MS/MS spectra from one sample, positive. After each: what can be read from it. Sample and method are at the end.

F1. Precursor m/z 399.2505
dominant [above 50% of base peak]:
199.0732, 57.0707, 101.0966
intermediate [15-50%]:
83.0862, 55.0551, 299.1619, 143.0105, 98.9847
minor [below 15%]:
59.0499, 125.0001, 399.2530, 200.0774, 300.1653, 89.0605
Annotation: [M+H]+ of C18H39O7P; best candidate, uncertain: Tri(butoxyethyl)phosphate, CCCCOCCOP(=O)(OCCOCCCC)OCCOCCCC. Likely class: Organic phosphoric acids and derivatives. RT 154 s.
Peaks: 55.0551 C4H7+; 57.0707 C4H9+; 59.0499 C3H7O+; 83.0862 C6H11+; 98.9847 H4O4P+; 101.0966 C6H13O+; 125.0001 C2H6O4P+; 143.0105 C2H8O5P+; 199.0732 C6H16O5P+; 299.1619 C12H28O6P+; 399.2530 precursor
Candidates for C18H39O7P [M+H]+, with the chance of each: Tri(butoxyethyl)phosphate, CCCCOCCOP(=O)(OCCOCCCC)OCCOCCCC, p=0.57; other, p=0.43

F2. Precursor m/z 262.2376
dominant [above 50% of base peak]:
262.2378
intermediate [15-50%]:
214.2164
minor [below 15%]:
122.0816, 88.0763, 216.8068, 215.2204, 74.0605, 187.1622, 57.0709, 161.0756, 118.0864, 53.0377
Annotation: C14H32NO3+; most likely C14H31NO3 as [M+H]+. No structure assigned. RT 132 s.
Peaks: 53.0377 C4H5+; 57.0709 C4H9+; 74.0605 C3H8NO+; 88.0763 C4H10NO+; 118.0864 C5H12NO2+; 122.0816 C4H12NO3+; 214.2164 C13H28NO+; 262.2378 precursor
Candidates for C14H31NO3 [M+H]+, with the chance of each: N,N-bis(2-hydroxyethyl)decan-1-amine oxide, CCCCCCCCCC[N+]([O-])(CCO)CCO, p=0.35; other, p=0.65

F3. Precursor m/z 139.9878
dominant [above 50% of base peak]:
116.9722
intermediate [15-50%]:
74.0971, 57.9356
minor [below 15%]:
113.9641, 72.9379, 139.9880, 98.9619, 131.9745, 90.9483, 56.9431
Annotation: Reads as inorganic or metal-containing ion. RT 150 s.

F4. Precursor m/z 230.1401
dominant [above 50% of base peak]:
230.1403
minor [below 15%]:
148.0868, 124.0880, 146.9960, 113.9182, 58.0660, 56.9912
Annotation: Composition C12H16N5+; not identified further. A better scan would help confirm this. RT 157 s.
Peaks: 58.0660 C3H8N+; 124.0880 C6H10N3+; 148.0868 C8H10N3+; 230.1403 precursor

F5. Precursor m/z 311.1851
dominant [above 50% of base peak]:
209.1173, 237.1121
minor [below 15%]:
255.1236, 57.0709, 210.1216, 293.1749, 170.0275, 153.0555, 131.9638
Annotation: C17H27O5+; most likely C17H26O5 as [M+H]+. No structure assigned. RT 142 s.
Peaks: 57.0709 C4H9+; 153.0555 C8H9O3+; 209.1173 C12H17O3+; 237.1121 C13H17O4+; 255.1236 C13H19O5+; 293.1749 C17H25O4+

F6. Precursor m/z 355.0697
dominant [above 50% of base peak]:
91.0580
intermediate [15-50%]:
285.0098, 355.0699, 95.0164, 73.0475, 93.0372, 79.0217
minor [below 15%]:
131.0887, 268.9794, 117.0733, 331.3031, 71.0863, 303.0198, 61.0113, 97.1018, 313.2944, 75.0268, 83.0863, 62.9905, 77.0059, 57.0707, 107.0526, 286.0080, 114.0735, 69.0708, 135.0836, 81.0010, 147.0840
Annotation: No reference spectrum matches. Formula: undetermined. RT 155 s.

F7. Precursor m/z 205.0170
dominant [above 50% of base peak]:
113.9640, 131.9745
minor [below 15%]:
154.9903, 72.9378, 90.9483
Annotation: Reads as inorganic or metal-containing ion. RT 144 s.

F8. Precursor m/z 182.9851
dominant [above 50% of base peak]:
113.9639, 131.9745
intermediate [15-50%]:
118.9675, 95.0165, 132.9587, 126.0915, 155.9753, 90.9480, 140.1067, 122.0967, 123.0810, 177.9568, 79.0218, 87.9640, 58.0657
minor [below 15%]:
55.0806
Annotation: Reads as inorganic or metal-containing ion. A better scan would help confirm this. RT 127 s.

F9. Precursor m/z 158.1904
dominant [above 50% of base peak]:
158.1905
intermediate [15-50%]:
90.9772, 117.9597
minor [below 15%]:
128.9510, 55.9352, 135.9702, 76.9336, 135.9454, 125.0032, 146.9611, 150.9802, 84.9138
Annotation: Ion formula probably C10H24N+. RT 127 s.

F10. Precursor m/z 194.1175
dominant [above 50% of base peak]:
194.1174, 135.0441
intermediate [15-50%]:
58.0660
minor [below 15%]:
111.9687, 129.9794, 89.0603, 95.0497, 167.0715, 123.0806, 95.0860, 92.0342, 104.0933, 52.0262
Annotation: [M]+ of C11H16NO2; a weak lead is (4-carboxyphenyl)methyl-trimethylazanium, C[N+](C)(C)Cc1ccc(C(=O)O)cc1 or something close to it. RT 155 s.
Peaks: 58.0660 C3H8N+; 95.0497 C6H7O+; 95.0860 C7H11+; 123.0806 C8H11O+; 135.0441 C8H7O2+; 194.1174 precursor
Candidates for C11H16NO2 [M]+, with the chance of each: (4-carboxyphenyl)methyl-trimethylazanium, C[N+](C)(C)Cc1ccc(C(=O)O)cc1, p=0.34; (3-carboxyphenyl)methyl-trimethylazanium, C[N+](C)(C)Cc1cccc(C(=O)O)c1, p=0.06; other, p=0.60

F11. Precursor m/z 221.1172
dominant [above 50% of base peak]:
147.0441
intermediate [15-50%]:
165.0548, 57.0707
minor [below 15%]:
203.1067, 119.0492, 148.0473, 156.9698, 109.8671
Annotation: [M+H]+ of C13H16O3; a weak lead is 3-(3-tert-butyl-4-hydroxyphenyl)prop-2-enoic acid, CC(C)(C)c1cc(C=CC(=O)O)ccc1O or something close to it. Likely class: Cinnamic acids and derivatives. RT 149 s.
Peaks: 57.0707 C4H9+; 119.0492 C8H7O+; 147.0441 C9H7O2+; 165.0548 C9H9O3+; 203.1067 C13H15O2+
Candidates for C13H16O3 [M+H]+, with the chance of each: 3-(3-tert-butyl-4-hydroxyphenyl)prop-2-enoic acid, CC(C)(C)c1cc(C=CC(=O)O)ccc1O, p=0.32; 3-(4-butoxyphenyl)prop-2-enoic acid, CCCCOc1ccc(C=CC(=O)O)cc1, p=0.06; 3-(5-tert-butyl-2-hydroxyphenyl)prop-2-enoic acid, CC(C)(C)c1ccc(O)c(C=CC(=O)O)c1, p=0.05; 3-[4-(2-methylpropoxy)phenyl]prop-2-enoic acid, CC(C)COc1ccc(C=CC(=O)O)cc1, p=0.04; other, p=0.53

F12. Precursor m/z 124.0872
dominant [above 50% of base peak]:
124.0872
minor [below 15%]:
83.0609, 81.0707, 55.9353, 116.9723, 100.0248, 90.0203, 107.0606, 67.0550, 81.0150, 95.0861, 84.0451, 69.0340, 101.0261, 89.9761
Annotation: Ion formula probably C6H10N3+. RT 128 s.

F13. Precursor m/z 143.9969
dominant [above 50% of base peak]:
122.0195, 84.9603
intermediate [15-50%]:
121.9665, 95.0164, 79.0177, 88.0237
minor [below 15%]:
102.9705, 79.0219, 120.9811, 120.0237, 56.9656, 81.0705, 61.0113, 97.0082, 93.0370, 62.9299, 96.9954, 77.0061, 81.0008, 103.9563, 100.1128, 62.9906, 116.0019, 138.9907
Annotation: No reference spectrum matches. Formula: undetermined. RT 128 s.

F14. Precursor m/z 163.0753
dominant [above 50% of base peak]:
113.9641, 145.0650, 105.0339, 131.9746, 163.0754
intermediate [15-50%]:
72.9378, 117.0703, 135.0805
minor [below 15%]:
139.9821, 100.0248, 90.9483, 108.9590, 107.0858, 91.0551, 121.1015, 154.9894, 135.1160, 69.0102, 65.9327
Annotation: Ion formula probably C10H11O2+. RT 136 s.

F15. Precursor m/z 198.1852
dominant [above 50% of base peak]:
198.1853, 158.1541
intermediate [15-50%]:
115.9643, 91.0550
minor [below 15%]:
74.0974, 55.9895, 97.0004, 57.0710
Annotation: Ion formula probably C12H24NO+. RT 139 s.
Peaks: 57.0710 C4H9+; 74.0974 C4H12N+; 91.0550 C7H7+; 158.1541 C9H20NO+; 198.1853 precursor

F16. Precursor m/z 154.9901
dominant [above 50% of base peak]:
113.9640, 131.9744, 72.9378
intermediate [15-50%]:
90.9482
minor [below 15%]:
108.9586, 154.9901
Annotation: Reads as inorganic or metal-containing ion. RT 145 s.

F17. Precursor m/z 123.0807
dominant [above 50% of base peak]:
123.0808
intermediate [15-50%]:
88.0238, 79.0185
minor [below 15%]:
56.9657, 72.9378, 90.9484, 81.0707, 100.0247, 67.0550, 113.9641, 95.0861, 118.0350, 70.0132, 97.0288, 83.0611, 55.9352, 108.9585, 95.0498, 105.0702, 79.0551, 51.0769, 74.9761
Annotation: C8H11O+; most likely C8H10O as [M+H]+. No structure assigned. RT 133 s.

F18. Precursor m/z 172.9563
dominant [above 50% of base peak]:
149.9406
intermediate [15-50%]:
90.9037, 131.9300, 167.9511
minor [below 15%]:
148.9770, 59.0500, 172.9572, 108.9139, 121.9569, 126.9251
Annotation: Reads as inorganic or metal-containing ion. RT 141 s.

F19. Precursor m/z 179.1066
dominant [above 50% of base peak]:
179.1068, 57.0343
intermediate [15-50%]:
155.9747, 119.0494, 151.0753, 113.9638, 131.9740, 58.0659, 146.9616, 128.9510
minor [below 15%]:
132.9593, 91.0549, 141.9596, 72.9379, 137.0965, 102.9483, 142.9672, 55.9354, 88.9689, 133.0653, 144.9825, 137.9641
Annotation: C11H15O2+; most likely C11H14O2 as [M+H]+. No structure assigned. RT 144 s.
Peaks: 57.0343 C3H5O+; 91.0549 C7H7+; 119.0494 C8H7O+; 133.0653 C9H9O+; 137.0965 C9H13O+; 151.0753 C9H11O2+; 179.1068 precursor

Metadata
Study organism: Rattus norvegicus
Instrument: Q Exactive
This injection: method: wash method
Dataset: ONR Primary - Stool and Plasma
Accession: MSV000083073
